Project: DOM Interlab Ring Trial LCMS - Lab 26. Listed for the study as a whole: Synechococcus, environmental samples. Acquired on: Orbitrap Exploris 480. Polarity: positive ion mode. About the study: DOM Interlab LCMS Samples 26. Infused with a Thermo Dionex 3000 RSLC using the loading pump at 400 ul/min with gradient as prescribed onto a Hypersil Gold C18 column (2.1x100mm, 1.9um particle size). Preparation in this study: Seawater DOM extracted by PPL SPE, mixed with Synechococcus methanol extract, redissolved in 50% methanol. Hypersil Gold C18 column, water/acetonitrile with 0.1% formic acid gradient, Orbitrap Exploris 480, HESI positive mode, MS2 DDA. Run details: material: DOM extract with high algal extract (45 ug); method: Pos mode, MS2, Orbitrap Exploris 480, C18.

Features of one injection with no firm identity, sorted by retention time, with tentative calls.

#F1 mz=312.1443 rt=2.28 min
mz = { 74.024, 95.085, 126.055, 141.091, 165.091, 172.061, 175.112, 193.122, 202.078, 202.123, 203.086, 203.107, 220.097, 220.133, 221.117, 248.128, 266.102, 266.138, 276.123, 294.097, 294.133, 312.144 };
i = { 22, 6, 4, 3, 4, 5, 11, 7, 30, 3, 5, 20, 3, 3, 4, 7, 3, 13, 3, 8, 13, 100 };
annotation = ["C2H4NO2+", "C7H11+", "C6H8NO2+", "C8H13O2+", "C10H13O2+", "C7H10NO4+", "C12H15O+", "C12H17O2+", "", "C13H16NO+", "", "C13H15O2+", "C12H14NO3+ (C3H8O3 lost)", "C13H18NO2+ (C2H4O4 lost)", "C13H17O3+ (C2H5NO3 lost)", "C14H18NO3+ (CH2O2 + H2O lost)", "C13H16NO5+ (C2H6O lost)", "C14H20NO4+ (CH2O2 lost)", "C15H18NO4+ (2 H2O lost)", "", "C15H20NO5+ (H2O lost)", "precursor"]
-> C15H22NO6+; most likely C15H21NO6 as [M+H]+. No structure assigned. (p = 0.93).
Candidates for C15H21NO6 [M+H]+, with the chance of each: 28% Domoic acid, CC(=CC=CC(C)C(=O)O)C1CNC(C(=O)O)C1CC(=O)O | 72% other

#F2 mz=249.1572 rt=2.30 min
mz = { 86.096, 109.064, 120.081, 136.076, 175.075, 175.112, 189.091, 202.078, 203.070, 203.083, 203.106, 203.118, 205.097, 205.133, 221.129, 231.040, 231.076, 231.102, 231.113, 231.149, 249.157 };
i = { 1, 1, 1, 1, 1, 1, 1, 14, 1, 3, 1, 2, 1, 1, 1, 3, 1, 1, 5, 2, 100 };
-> The ion is C12H22N2NaO2+. Another ion of the same compound would help confirm this.

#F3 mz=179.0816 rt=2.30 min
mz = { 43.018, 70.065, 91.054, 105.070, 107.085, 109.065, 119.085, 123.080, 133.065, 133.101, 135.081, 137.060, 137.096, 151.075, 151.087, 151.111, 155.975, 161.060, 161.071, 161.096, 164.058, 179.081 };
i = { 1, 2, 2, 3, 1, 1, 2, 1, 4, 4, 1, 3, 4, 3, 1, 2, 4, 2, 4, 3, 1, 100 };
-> Best ion formula, uncertain: C9H11N2O2+.

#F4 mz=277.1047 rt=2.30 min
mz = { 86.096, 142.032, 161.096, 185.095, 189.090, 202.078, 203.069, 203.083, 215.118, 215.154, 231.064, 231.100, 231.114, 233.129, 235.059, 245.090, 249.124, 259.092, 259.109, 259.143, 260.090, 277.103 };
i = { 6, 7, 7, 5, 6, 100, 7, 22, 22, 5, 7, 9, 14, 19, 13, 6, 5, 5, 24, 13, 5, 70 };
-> The ion is C10H22KO6+. Another ion of the same compound would help confirm this.

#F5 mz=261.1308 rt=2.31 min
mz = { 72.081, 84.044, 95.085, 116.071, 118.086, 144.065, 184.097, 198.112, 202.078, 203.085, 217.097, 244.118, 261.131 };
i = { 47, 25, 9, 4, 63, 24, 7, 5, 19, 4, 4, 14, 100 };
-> The ion is C10H22NaO6+. Another ion of the same compound would help confirm this. Some main peaks are unassigned, so the spectrum may be mixed.

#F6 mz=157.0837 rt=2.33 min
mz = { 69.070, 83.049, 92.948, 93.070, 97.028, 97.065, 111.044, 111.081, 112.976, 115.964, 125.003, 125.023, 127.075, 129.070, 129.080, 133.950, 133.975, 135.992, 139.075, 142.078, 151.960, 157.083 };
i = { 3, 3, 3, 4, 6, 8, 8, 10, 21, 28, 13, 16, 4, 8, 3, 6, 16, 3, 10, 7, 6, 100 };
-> Best ion formula, uncertain: C6H14NaO3+. This spectrum alone may not be enough to confirm it.

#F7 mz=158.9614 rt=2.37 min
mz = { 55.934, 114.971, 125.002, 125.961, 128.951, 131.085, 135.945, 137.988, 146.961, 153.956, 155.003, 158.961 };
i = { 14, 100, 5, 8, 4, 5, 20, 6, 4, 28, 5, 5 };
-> Reads as inorganic or metal-containing ion. (p = 0.80)

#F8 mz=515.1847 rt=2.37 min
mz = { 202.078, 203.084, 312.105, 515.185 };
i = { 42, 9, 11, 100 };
annotation = ["", "", "C12H19NNaO7+", "precursor"]
-> C20H32N2NaO12+; most likely C20H32N2O12 as [M+Na]+. No structure assigned. Another ion of the same compound would help confirm this. (p = 0.87)

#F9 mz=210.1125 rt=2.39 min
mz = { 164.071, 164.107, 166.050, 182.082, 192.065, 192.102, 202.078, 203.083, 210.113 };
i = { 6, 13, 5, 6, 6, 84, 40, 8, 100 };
annotation = ["C9H10NO2+ (C2H6O lost)", "C10H14NO+ (CH2O2 lost)", "C8H8NO3+ (C3H8 lost)", "C9H12NO3+ (C2H4 lost)", "", "C11H14NO2+ (H2O lost)", "", "", "precursor"]
-> C11H16NO3+; most likely C11H15NO3 as [M+H]+. No structure assigned. (p = 0.90)

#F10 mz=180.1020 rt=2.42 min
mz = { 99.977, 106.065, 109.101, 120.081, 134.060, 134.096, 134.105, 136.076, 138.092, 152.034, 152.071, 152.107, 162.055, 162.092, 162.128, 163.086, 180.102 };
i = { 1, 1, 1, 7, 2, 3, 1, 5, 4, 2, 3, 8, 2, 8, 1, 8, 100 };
annotation = ["", "C7H8N+ (C3H6O2 lost)", "C8H13+ (C2HNO2 lost)", "C8H10N+ (C2H4O2 lost)", "C8H8NO+ (C2H6O lost)", "C9H12N+ (CH2O2 lost)", "", "C8H10NO+ (C2H4O lost)", "C8H12NO+ (C2H2O lost)", "", "C8H10NO2+ (C2H4 lost)", "C9H14NO+ (CO lost)", "", "C10H12NO+ (H2O lost)", "", "", "precursor"]
-> C10H14NO2+; most likely C10H13NO2 as [M+H]+. No structure assigned. (p = 0.81)

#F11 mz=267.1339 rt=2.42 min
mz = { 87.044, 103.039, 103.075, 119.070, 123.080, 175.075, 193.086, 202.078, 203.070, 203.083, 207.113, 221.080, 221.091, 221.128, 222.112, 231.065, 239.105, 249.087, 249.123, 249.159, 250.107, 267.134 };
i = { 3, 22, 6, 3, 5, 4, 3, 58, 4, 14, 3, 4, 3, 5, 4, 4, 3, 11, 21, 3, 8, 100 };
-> The ion is C13H19N2O4+. This scan alone may not settle the call.

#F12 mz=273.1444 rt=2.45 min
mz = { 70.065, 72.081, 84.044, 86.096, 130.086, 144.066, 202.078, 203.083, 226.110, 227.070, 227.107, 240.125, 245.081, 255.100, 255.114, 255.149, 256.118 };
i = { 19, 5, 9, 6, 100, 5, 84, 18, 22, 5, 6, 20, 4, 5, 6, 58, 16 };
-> C12H21N2O5+; most likely C12H20N2O5 as [M+H]+. No structure assigned.

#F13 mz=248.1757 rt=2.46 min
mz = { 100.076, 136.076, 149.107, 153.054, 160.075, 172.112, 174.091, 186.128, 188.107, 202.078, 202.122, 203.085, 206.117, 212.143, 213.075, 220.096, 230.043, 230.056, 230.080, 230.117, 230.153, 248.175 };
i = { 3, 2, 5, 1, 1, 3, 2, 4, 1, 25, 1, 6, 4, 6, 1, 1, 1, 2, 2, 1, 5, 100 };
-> Best ion formula, uncertain: C14H22N3O+. Another ion of the same compound would help confirm this.

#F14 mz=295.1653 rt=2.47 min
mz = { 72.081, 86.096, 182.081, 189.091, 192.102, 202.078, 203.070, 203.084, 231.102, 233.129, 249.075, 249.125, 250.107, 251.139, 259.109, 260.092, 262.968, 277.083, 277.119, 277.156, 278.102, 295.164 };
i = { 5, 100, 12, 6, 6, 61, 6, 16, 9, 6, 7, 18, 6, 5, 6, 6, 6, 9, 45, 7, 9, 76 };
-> [M+H]+ of C15H22N2O4; a weak lead is Ile-Tyr, CCC(C)C(N)C(=O)NC(Cc1ccc(O)cc1)C(=O)O or something close to it.

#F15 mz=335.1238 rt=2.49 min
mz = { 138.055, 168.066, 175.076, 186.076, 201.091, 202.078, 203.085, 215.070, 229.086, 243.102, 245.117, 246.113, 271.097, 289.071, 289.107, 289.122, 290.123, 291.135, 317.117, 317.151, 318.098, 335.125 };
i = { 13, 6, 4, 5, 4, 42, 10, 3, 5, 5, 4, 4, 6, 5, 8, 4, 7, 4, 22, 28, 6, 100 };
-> Precursor loses NH3 to 318.098. Fragments with one fitting formula: 168.066 C8H10NO3+, 138.055 C7H8NO2+. No formula scored well. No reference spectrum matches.

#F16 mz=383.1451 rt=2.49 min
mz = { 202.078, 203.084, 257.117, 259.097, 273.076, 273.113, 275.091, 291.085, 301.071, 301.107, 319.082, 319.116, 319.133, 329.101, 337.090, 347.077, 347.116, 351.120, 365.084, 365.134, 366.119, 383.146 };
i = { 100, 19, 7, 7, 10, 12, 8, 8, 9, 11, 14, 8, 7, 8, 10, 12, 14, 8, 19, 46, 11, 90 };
annotation = ["", "", "C16H17O3+", "C15H15O4+", "C15H13O5+", "C16H17O4+", "C15H15O5+", "", "C16H13O6+ (CH10N2O2 lost)", "", "C16H15O7+ (CH8N2O lost)", "", "", "", "", "", "", "", "", "C17H21N2O7+ (H2O lost)", "C17H20NO8+ (NH3 lost)", "precursor"]
-> Best ion formula, uncertain: C17H23N2O8+. (p = 0.56)

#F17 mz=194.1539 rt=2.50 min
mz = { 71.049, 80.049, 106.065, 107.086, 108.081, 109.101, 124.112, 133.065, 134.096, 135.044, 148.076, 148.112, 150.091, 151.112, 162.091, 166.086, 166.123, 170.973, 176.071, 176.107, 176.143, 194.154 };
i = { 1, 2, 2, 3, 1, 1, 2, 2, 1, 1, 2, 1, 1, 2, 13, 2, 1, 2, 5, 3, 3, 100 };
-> C12H20NO+; most likely C12H19NO as [M+H]+. No structure assigned.

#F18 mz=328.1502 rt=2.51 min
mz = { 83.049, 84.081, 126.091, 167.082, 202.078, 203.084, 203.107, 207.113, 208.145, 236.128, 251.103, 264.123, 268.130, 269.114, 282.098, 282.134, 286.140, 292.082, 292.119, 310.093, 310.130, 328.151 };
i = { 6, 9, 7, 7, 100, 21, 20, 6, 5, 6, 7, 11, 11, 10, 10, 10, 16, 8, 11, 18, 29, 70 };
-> Precursor loses C2H2O to 286.140, C2H4O2 to 268.130. Fragments with one fitting formula: 167.082 C8H11N2O2+, 126.091 C7H12NO+, 84.081 C5H10N+, 83.049 C5H7O+. No formula scored well. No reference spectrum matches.

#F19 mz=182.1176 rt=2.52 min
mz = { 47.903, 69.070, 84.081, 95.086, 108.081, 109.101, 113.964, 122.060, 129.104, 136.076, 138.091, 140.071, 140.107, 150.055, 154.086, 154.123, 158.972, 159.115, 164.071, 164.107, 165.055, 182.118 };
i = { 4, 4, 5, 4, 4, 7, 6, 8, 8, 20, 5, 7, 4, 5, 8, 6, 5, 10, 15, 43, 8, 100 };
annotation = ["", "C5H9+", "C5H10N+ (C5H6O2 lost)", "C7H11+ (C3H5NO2 lost)", "C7H10N+ (C3H6O2 lost)", "C8H13+ (C2H3NO2 lost)", "", "C7H8NO+ (C3H8O lost)", "", "C8H10NO+ (C2H6O lost)", "C8H12NO+ (C2H4O lost)", "C7H10NO2+ (C3H6 lost)", "C8H14NO+ (C2H2O lost)", "", "C8H12NO2+ (C2H4 lost)", "C9H16NO+ (CO lost)", "", "", "", "C10H14NO+ (H2O lost)", "", "precursor"]
-> C10H16NO2+; most likely C10H15NO2 as [M+H]+. No structure assigned. (p = 0.87).
Candidates for C10H15NO2 [M+H]+, with the chance of each: 44% Etilefrine, CCNCC(O)c1cccc(O)c1 | 6% 7-hydroxy-5-azatricyclo[6.3.0.01,5]undecan-6-one, O=C1C(O)C2CCCC23CCCN13 | 5% Oxilofrine, CNC(C)C(O)c1ccc(O)cc1 | 45% other

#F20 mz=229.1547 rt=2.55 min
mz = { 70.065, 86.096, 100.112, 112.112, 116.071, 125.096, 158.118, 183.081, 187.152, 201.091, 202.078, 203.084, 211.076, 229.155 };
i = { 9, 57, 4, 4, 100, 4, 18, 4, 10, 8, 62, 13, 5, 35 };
annotation = ["C4H8N+", "C5H12N+", "C6H14N+", "C7H14N+", "C5H10NO2+", "C8H13O+", "C8H16NO2+ (C3H5NO lost)", "", "", "", "", "", "", "precursor"]
-> [M+H]+ of C11H20N2O3; a weak lead is H-Ile-Pro-OH, CCC(C)C(N)C(=O)N1CCCC1C(=O)O or something close to it. Likely class: Carboxylic acids and derivatives. (p = 0.57).
Candidates for C11H20N2O3 [M+H]+, with the chance of each: 13% H-Ile-Pro-OH, CCC(C)C(N)C(=O)N1CCCC1C(=O)O | 7% Leucylproline, CC(C)CC(N)C(=O)N1CCCC1C(=O)O | 80% other

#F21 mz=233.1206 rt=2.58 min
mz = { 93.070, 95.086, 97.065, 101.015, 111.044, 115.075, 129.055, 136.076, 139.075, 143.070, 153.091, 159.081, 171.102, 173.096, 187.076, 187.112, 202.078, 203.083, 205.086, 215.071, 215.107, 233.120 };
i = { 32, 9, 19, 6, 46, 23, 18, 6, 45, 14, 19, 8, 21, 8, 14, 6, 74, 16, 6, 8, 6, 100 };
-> Fragments with one fitting formula: 171.102 C9H15O3+, 143.070 C7H11O3+, 129.055 C6H9O3+, 115.075 C6H11O2+, 97.065 C6H9O+, 95.086 C7H11+. No formula scored well. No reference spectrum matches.

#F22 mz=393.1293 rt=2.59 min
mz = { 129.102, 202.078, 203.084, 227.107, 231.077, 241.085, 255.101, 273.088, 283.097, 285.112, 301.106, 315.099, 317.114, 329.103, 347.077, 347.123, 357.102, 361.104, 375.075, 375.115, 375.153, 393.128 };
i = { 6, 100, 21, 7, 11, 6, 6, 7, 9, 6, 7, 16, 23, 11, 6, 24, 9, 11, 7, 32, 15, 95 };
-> Precursor loses CH4O to 361.104, CH2O2 to 347.123, C6H10O5 to 231.077. Fragments with one fitting formula: 129.102 C6H13N2O+. No formula scored well. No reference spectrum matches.
